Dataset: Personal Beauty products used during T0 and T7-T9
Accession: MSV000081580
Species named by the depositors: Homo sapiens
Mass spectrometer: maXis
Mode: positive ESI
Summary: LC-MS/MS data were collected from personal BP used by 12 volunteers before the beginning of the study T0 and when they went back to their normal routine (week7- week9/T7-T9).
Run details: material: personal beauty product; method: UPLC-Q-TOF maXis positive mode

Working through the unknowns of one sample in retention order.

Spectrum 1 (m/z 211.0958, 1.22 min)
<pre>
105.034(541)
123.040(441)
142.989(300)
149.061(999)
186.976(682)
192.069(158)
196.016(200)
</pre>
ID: Ion formula probably C11H15O4+. This spectrum alone may not be enough to confirm it.

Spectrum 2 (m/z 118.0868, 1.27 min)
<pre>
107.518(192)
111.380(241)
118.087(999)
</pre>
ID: Ion formula probably C5H12NO2+. This scan alone may not settle the call.

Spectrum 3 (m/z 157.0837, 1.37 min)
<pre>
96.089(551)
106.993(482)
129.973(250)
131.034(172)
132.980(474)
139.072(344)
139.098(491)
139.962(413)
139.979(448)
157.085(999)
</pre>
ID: Ion formula probably C6H14NaO3+. This ion alone may not settle the call. Much of the strong signal is not assigned to this ion.

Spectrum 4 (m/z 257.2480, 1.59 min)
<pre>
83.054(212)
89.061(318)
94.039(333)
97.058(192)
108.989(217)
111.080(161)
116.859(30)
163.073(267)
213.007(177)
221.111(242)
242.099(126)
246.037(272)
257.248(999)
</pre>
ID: The ion is C16H33O2+. This scan alone may not settle the call. Much of the strong signal is not assigned to this ion.

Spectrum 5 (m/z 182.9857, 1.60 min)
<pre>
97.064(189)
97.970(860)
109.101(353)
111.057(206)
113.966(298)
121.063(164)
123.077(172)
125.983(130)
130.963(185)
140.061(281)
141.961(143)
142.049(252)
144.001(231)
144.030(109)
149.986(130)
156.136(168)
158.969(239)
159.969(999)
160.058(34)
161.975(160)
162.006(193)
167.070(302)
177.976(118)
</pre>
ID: Likely inorganic or metal-containing ion. This scan alone may not settle the call. (p = 0.78)

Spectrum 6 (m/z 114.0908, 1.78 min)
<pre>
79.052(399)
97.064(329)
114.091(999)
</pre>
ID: The ion is C6H12NO+. This scan alone may not settle the call.

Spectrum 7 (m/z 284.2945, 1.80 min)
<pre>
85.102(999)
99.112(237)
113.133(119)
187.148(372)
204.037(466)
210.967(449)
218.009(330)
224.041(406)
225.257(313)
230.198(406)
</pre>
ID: The ion is C18H38NO+. Much of the strong signal is not assigned to this ion.

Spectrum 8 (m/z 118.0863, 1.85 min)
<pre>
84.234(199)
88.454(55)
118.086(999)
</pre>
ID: Ion formula probably C5H12NO2+. This scan alone may not settle the call.

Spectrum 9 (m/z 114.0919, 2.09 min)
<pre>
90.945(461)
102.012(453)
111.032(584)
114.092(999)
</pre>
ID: Ion formula probably C6H12NO+. Much of the strong signal is not assigned to this ion.

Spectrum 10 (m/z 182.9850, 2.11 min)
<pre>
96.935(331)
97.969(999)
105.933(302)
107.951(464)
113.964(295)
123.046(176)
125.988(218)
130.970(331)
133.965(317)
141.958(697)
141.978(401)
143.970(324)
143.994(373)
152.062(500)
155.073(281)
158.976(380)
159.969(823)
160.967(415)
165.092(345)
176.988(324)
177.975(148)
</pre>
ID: Likely inorganic or metal-containing ion. This scan alone may not settle the call. (p = 0.78)

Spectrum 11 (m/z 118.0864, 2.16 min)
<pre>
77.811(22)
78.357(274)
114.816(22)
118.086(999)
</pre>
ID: The ion is C5H12NO2+. This scan alone may not settle the call.

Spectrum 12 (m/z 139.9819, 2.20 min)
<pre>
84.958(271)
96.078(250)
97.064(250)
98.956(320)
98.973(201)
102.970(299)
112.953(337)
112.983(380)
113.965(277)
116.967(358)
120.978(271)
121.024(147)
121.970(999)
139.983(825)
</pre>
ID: Likely inorganic or metal-containing ion. This scan alone may not settle the call. (p = 0.72)

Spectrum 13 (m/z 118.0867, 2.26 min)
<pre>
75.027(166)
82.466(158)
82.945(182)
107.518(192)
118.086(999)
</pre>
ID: Ion formula probably C5H12NO2+. This scan alone may not settle the call.

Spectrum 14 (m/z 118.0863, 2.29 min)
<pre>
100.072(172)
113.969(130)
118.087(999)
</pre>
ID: The ion is C5H12NO2+. This scan alone may not settle the call.

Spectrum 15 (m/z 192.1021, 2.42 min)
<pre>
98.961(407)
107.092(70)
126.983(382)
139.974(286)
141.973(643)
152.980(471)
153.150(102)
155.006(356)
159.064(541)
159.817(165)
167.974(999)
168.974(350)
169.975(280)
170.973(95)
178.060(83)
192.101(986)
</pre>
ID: Ion formula probably C11H14NO2+. Much of the strong signal is not assigned to this ion.

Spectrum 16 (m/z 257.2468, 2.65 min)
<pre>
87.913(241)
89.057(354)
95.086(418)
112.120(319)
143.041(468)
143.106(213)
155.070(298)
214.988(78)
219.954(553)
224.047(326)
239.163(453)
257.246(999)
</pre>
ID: Ion formula probably C16H33O2+. This scan alone may not settle the call. Much of the strong signal is not assigned to this ion.

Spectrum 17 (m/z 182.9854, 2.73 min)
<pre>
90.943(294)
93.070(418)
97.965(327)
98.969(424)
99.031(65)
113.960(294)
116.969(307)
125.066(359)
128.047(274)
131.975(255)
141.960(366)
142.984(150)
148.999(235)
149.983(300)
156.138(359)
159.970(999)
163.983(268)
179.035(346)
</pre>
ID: Likely inorganic or metal-containing ion. This scan alone may not settle the call. (p = 0.77)

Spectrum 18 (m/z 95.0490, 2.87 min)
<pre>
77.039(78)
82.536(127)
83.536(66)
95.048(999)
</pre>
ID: Ion formula probably C6H7O+. May be an in-source fragment.

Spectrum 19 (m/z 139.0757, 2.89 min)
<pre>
91.053(27)
93.070(91) C7H9+ (CH2O2 lost)
94.072(43)
95.050(437) C6H7O+ (C2H4O lost)
96.053(50)
103.054(40)
121.065(999) C8H9O+ (H2O lost)
122.069(152)
128.040(30)
139.075(547) precursor
</pre>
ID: Likely formula C8H10O2 ([M+H]+, ion C8H11O2+). This scan alone may not settle the call. (p = 0.80).
Ranked candidates for C8H10O2 [M+H]+: Anisyl alcohol, COc1ccc(CO)cc1 (0.10); not listed (0.90)
